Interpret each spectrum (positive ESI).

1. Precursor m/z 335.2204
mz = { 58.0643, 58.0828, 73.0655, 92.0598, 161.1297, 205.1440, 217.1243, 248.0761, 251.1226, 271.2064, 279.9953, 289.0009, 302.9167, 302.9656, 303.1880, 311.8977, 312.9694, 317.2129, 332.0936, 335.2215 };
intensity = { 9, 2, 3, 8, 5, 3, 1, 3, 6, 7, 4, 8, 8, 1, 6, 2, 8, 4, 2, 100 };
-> Ion formula probably C20H31O4+. This spectrum alone may not be enough to confirm it. RT 15.5 min.

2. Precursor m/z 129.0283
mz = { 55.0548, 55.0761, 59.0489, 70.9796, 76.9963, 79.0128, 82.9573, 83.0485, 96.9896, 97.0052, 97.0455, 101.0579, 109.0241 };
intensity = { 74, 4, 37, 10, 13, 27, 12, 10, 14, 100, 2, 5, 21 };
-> No confident formula. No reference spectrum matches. RT 15.5 min.

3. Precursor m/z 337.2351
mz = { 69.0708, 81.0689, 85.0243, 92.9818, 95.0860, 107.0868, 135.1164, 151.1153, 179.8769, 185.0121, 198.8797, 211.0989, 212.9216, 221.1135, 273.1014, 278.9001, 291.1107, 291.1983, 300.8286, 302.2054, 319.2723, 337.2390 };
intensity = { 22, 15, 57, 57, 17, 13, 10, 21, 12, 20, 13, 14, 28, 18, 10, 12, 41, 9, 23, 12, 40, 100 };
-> No confident formula. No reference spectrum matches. RT 15.6 min.

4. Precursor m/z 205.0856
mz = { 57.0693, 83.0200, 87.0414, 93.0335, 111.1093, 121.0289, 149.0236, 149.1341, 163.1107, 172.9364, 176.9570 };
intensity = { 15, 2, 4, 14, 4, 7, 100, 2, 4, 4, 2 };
ann = ["C4H9+", "", "", "C6H5O+", "", "C7H5O2+ (loss of C5H8O)", "C8H5O3+ (loss of C4H8)", "", "", "", ""]
-> [M+H-H2O]+ of C12H14O4, probably Monobutyl phthalate, CCCCOC(=O)c1ccccc1C(=O)O. Class: Benzene and substituted derivatives. RT 15.7 min.
Candidates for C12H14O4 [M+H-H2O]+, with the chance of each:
- Monobutyl phthalate, CCCCOC(=O)c1ccccc1C(=O)O 80%
- none of these 20%

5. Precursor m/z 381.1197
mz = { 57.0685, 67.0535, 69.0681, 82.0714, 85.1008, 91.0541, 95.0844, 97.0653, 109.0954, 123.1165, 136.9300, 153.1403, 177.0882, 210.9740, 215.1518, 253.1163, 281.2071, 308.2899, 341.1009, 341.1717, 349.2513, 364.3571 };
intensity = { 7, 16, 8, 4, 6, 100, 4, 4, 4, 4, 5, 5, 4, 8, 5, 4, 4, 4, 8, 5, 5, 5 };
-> No confident formula. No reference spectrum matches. RT 15.7 min.

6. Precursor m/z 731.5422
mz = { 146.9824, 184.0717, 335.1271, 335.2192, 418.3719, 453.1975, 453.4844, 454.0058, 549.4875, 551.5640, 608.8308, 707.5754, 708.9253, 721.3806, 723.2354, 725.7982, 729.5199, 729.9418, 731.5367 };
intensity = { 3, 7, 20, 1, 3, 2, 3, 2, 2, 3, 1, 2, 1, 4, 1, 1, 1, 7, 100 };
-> Ion formula probably C40H77NO8P+. What was isolated is the M+1 isotope of that ion. RT 15.7 min.

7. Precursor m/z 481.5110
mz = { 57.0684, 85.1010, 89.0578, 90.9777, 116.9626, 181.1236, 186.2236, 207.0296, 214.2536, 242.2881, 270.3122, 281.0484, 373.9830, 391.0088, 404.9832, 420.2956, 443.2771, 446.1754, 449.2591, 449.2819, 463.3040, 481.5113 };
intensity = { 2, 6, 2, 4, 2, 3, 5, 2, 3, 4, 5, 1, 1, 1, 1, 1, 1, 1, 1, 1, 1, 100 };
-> Ion formula probably C31H65N2O+. A better scan would help confirm this. RT 16.1 min.

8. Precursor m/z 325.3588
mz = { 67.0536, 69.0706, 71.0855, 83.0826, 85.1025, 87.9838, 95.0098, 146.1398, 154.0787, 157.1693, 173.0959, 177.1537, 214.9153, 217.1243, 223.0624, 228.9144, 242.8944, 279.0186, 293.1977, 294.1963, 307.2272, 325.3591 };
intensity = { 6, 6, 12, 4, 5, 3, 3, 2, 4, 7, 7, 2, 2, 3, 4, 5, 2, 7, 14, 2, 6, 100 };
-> No confident formula. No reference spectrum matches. RT 16.1 min.

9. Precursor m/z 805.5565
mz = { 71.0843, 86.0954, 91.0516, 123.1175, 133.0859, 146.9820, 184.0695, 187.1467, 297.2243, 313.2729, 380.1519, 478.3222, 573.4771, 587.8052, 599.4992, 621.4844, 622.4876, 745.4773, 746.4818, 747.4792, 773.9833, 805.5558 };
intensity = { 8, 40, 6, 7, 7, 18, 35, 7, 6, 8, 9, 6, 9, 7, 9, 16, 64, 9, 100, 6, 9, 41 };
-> Tentatively the lipid PC 36:4 (C44H80NO8P, [M+Na]+). What was isolated is the M+1 isotope of that ion. RT 16.1 min.

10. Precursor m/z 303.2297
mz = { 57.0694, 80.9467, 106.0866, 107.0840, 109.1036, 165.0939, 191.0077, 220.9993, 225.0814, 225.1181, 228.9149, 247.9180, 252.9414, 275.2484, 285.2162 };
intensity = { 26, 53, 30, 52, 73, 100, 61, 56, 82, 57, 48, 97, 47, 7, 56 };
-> Ion formula C18H32NaO2+; adduct and structure open. This ion alone may not settle the call. Much of the strong signal is not assigned to this ion. RT 16.3 min.

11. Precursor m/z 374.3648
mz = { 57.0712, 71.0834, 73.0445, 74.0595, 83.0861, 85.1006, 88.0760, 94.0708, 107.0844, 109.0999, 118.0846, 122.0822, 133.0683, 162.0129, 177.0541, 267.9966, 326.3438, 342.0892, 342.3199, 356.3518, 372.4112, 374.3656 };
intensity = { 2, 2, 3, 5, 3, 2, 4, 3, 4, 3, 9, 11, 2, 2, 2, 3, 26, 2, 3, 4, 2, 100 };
ann = ["", "", "", "C3H8NO+", "C6H11+", "C6H13+", "C4H10NO+", "", "", "", "", "C4H12NO3+", "", "", "", "", "C21H44NO+ (loss of CH4O2)", "", "", "C22H46NO2+ (loss of H2O)", "", "precursor"]
-> Ion formula probably C22H48NO3+. RT 16.5 min.

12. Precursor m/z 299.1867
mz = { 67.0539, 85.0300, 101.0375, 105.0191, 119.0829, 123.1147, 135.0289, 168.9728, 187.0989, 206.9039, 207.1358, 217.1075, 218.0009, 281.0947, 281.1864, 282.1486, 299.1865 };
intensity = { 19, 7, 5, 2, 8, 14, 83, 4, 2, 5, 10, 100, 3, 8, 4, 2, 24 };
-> Formula candidates: C16H27O5+ (score 0.50, explains 46%). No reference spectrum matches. RT 16.6 min.

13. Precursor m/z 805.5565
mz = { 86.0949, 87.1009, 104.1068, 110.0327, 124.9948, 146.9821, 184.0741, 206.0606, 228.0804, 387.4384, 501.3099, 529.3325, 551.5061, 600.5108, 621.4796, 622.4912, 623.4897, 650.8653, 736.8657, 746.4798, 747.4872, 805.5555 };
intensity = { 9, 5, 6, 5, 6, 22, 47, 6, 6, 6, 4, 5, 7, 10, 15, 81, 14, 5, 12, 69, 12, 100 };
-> Likely the lipid PC 36:4 (C44H80NO8P, [M+Na]+). What was isolated is the M+1 isotope of that ion. RT 16.7 min.

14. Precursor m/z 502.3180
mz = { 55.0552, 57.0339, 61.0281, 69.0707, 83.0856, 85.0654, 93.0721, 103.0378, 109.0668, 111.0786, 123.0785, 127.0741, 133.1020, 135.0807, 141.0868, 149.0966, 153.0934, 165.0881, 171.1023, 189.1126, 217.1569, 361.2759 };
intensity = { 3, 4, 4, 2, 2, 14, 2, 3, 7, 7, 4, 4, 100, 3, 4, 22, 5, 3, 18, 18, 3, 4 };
ann = ["", "", "C2H5O2+", "", "", "C5H9O+", "", "", "", "", "", "", "C10H13+", "", "", "C10H13O+", "", "", "C9H15O3+", "C9H17O4+", "", "C23H37O3+"]
-> [M+NH4]+ of C29H40O6, probably CCCc1ccc(C2OC(C(O)CO)C3OC(c4ccc(CCC)cc4)OC(CCC)C3O2)cc1. Class: Benzene and substituted derivatives. RT 17.1 min.
Candidates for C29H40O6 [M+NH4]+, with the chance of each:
- CCCc1ccc(C2OC(C(O)CO)C3OC(c4ccc(CCC)cc4)OC(CCC)C3O2)cc1 78%
- none of these 22%

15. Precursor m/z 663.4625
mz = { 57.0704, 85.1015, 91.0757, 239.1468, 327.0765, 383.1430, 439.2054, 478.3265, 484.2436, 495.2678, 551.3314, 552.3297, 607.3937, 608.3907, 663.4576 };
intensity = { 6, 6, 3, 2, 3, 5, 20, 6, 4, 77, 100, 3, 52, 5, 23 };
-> No confident formula. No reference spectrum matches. RT 17.1 min.

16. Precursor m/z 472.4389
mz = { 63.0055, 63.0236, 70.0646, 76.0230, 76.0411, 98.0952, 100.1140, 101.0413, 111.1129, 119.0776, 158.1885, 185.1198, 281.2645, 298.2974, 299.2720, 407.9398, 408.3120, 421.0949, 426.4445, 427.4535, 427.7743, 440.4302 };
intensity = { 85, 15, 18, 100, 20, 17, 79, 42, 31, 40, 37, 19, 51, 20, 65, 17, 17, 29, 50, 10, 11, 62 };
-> No confident formula. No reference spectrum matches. RT 17.1 min.

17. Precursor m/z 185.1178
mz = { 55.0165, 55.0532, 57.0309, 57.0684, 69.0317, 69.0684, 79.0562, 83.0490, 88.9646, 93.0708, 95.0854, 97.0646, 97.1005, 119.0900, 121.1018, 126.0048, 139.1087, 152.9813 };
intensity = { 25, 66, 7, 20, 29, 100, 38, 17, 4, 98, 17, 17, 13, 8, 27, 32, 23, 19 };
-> Ion formula C10H17O3+; adduct and structure open. A better scan would help confirm this. RT 17.2 min.

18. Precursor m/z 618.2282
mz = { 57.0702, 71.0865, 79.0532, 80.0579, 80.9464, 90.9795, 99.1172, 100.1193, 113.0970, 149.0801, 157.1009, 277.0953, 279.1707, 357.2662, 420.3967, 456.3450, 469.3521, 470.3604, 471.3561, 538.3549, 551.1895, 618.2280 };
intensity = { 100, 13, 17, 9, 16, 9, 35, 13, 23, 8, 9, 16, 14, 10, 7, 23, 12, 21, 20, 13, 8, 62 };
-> No confident formula. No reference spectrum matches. RT 17.9 min.

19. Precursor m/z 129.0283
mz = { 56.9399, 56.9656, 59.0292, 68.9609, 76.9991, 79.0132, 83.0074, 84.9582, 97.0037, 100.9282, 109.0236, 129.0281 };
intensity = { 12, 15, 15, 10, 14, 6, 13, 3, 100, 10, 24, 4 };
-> Likely inorganic or metal-containing ion. A better scan would help confirm this. RT 17.9 min.

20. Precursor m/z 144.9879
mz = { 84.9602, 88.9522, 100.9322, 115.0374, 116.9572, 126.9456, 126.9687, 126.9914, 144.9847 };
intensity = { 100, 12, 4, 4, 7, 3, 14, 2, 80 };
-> Likely inorganic or metal-containing ion. RT 18.0 min.

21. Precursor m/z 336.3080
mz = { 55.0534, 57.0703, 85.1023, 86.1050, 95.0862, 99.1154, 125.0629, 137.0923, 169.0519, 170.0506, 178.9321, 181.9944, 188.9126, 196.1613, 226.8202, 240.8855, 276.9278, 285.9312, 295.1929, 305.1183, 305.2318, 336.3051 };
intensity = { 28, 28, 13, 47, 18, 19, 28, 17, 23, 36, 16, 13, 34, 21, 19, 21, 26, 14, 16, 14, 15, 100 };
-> No confident formula. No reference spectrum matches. RT 18.0 min.

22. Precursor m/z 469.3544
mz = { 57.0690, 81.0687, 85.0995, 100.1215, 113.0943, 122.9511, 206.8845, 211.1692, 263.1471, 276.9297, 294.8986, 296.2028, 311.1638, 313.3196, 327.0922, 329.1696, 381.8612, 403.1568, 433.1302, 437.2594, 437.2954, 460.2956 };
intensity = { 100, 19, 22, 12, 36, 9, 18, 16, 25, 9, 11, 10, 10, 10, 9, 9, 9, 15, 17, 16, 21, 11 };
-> Ion formula probably C27H49O6+. RT 18.0 min.

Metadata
Organism or sample type: Mus musculus
Mass spectrometer: 6545 Q-TOF LC/MS
Sample metadata: extract: chloroform-methanol-water (1:3:1); latitude and longitude as deposited: 40.00 N, 83.02 W; material: bronchoalveolar lavage fluid; treatment: ARDS, sham treatment; health: ARDS
Study: Untargeted metabolomics of mice BALF (treatment of ARDS with EVs) (POS mode 1E4 1E3)
MassIVE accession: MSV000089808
